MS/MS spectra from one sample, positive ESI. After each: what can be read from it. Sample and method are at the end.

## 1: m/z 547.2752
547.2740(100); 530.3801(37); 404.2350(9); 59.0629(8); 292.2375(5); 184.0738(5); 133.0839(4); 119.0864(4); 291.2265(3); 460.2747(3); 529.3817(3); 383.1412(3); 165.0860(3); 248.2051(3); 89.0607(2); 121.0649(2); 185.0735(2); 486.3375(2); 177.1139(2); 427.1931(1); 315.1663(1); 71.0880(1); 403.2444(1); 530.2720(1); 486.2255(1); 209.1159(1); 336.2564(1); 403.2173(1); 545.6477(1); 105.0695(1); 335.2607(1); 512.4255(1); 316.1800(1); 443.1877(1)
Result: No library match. Formula: undetermined. Small ions: 119.0864 C9H11+, 89.0607 C4H9O2+. RT 87 s.

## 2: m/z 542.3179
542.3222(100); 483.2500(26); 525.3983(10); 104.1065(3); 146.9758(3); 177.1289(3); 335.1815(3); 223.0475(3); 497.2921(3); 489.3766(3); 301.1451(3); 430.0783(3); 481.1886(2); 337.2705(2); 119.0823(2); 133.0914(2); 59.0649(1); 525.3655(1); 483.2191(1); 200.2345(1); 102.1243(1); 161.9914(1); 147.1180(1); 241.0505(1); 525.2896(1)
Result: A weak lead: LPC 18:2, C26H50NO7P, [M+Na]+. RT 90 s.
Peak formulas, by exact mass: 104.1065 = C5H14NO+; 161.9914 = C2H6NNaO4P+; 301.1451 = C14H24NO4P+•; 337.2705 = C19H38NaO3+; 483.2500 = C23H41NaO7P+ (C3H9N lost); 542.3222 = precursor

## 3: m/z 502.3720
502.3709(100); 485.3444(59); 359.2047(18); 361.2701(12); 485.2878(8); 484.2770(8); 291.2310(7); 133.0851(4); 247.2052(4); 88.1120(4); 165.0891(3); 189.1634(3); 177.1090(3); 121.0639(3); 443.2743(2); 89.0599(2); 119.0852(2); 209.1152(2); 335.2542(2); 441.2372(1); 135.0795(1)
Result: Tentatively CCCCCCCCCc1ccc(OCCOCCOCCOCCOCCOCCO)cc1 or a related isomer (C27H48O7, [M+NH4]+). RT 90 s.
Peak formulas, by exact mass: 121.0639 = C8H9O+; 189.1634 = C14H21+; 247.2052 = C17H27O+; 359.2047 = C18H31O7+; 485.3444 = C27H49O7+ (NH3 lost); 502.3709 = precursor
Chance of each structure for C27H48O7 [M+NH4]+: 37% CCCCCCCCCc1ccc(OCCOCCOCCOCCOCCOCCO)cc1; 5% CCCCCCC(C)(C)c1ccc(OCCOCCOCCOCCOCCOCCO)cc1; 4% CCC(C)CCC(CC)c1ccc(OCCOCCOCCOCCOCCOCCO)cc1; 3% CCCCCC(C)(CC)c1ccc(OCCOCCOCCOCCOCCOCCO)cc1; 51% other

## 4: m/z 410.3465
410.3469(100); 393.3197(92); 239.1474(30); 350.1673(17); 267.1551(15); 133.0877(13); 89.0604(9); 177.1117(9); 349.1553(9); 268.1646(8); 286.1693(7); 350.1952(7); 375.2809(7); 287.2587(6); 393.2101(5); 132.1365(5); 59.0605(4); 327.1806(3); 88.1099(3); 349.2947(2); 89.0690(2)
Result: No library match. Formula: undetermined. Losses from the precursor: NH3 to 393.3197. Small ions: 89.0604 C4H9O2+. RT 89 s.

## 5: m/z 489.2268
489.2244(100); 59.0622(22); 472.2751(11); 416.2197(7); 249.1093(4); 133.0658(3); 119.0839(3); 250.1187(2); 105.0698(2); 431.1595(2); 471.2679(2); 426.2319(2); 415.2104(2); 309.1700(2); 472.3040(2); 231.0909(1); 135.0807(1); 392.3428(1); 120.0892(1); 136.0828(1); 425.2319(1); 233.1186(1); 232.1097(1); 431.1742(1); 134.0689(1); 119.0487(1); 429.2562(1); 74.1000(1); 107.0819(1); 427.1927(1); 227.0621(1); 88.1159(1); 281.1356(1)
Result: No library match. Formula: undetermined. Small ions: 135.0807 C9H11O+, 105.0698 C8H9+. RT 82 s.

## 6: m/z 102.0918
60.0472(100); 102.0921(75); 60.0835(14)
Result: Best ion formula, uncertain: C5H12NO+. RT 81 s.

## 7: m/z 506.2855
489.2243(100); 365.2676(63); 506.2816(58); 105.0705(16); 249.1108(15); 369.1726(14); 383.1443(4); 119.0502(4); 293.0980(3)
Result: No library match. Formula: undetermined. Losses from the precursor: C2H8NO4P to 365.2676. Small ions: 105.0705 C8H9+. RT 87 s.

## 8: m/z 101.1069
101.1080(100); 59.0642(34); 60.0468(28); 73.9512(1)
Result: Ion C5H13N2+, likely [M+H]+ of C5H12N2; structure open. RT 83 s.

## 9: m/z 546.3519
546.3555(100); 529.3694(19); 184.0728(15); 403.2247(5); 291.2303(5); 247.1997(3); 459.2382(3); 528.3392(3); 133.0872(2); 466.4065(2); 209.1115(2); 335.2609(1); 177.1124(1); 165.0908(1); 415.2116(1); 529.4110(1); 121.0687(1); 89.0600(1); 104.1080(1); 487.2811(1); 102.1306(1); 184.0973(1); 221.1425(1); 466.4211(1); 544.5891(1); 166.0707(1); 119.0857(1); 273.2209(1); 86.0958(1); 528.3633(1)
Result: Ion C28H53NO7P+, likely [M+H]+ of C28H52NO7P; structure open. RT 95 s.

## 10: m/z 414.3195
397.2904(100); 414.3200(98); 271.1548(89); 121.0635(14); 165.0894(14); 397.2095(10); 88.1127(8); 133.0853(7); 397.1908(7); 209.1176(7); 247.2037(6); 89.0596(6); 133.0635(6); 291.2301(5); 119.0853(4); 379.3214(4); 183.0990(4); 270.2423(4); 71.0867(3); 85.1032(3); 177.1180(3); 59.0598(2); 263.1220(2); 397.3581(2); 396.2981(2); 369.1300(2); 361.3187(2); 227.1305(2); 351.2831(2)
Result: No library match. Formula: undetermined. Small ions: 89.0596 C4H9O2+, 88.1127 C5H14N+. RT 94 s.

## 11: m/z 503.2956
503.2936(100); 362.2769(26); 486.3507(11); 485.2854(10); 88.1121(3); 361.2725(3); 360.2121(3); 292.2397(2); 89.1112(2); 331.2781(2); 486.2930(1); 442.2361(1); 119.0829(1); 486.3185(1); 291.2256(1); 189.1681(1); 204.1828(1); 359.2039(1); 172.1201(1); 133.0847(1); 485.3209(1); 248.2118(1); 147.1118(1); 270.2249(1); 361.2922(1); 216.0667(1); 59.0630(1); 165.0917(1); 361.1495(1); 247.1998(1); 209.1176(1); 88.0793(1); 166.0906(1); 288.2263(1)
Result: Best ion formula, uncertain: C27H44NaO7+. RT 84 s.
Peak formulas, by exact mass: 485.2854 = C27H42NaO6+ (H2O lost); 503.2936 = precursor
Chance of each structure for C27H44O7 [M+Na]+: 28% Ecdysterone, CC(C)(O)CCC(O)C(C)(O)C1CCC2(O)C3=CC(=O)C4CC(O)C(O)CC4(C)C3CCC12C; 3% Ajugasterone C, CC(C)CCC(O)C(C)(O)C1CCC2(O)C3=CC(=O)C4CC(O)C(O)CC4(C)C3C(O)CC12C; 69% other

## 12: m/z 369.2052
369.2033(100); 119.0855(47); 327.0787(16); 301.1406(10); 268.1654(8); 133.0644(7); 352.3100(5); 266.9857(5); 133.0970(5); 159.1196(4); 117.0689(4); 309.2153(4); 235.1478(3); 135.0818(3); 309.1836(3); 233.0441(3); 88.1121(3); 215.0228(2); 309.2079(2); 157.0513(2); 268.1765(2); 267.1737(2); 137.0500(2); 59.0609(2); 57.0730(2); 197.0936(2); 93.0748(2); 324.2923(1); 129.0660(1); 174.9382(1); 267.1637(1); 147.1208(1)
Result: Best ion formula, uncertain: C23H29O4+. RT 84 s.
Peak formulas, by exact mass: 117.0689 = C9H9+; 119.0855 = C9H11+; 133.0644 = C9H9O+; 235.1478 = C18H19+; 267.1737 = C19H23O+; 268.1654 = C15H24O4+•; 309.1836 = C21H25O2+ (C2H4O2 lost); 369.2033 = precursor

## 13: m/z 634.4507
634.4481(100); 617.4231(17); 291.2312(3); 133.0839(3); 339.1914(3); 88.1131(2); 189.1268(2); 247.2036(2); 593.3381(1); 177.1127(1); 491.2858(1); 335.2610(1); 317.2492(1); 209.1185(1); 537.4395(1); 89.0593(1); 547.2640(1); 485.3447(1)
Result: [M+NH4]+ of C33H60O10; best candidate, uncertain: Nonoxynol-9, CCCCCCCCCc1ccc(OCCOCCOCCOCCOCCOCCOCCOCCOCCO)cc1. Class: Phenol ethers. RT 90 s.
Peak formulas, by exact mass: 177.1127 = C8H17O4+; 189.1268 = C13H17O+; 247.2036 = C17H27O+; 291.2312 = C19H31O2+; 317.2492 = C21H33O2+; 491.2858 = C24H43O10+; 617.4231 = C33H61O10+ (NH3 lost); 634.4481 = precursor
Chance of each structure for C33H60O10 [M+NH4]+: 63% Nonoxynol-9, CCCCCCCCCc1ccc(OCCOCCOCCOCCOCCOCCOCCOCCOCCO)cc1; 7% CCC(C)CCC(CC)c1ccc(OCCOCCOCCOCCOCCOCCOCCOCCOCCO)cc1; 6% CCC(C)CC(C)(CC)c1ccc(OCCOCCOCCOCCOCCOCCOCCOCCOCCO)cc1; 4% CCCCCCC(C)(C)c1ccc(OCCOCCOCCOCCOCCOCCOCCOCCOCCO)cc1; 20% other

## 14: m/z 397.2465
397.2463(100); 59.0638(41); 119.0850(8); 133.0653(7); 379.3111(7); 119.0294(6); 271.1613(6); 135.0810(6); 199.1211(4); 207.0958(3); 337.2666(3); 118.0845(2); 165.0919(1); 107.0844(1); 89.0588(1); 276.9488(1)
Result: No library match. Formula: undetermined. Small ions: 135.0810 C9H11O+, 119.0850 C9H11+. RT 96 s.

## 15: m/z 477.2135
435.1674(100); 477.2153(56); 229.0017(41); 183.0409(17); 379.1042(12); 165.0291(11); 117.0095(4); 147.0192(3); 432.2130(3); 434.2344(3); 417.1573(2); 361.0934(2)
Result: Best ion formula, uncertain: C22H39O7P2+. Class: Benzene and substituted derivatives. RT 97 s.
Peak formulas, by exact mass: 229.0017 = C5H11O6P2+; 379.1042 = C15H25O7P2+ (C7H14 lost); 435.1674 = C19H33O7P2+ (C3H6 lost); 477.2153 = precursor

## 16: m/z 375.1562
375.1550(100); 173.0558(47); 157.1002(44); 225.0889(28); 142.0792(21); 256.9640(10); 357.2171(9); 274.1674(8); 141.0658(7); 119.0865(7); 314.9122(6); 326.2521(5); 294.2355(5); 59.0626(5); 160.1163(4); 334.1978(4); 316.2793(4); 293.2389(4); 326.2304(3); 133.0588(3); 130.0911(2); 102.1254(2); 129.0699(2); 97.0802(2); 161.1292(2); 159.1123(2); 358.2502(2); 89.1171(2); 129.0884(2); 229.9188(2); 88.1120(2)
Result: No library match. Formula: undetermined. Small ions: 129.0699 C10H9+, 119.0865 C9H11+. RT 92 s.

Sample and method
Organism: Mus musculus
Treatment: control diet
Strain: C57BL/6
Material: sciatic nerve
Time: 16 weeks of age
Dataset: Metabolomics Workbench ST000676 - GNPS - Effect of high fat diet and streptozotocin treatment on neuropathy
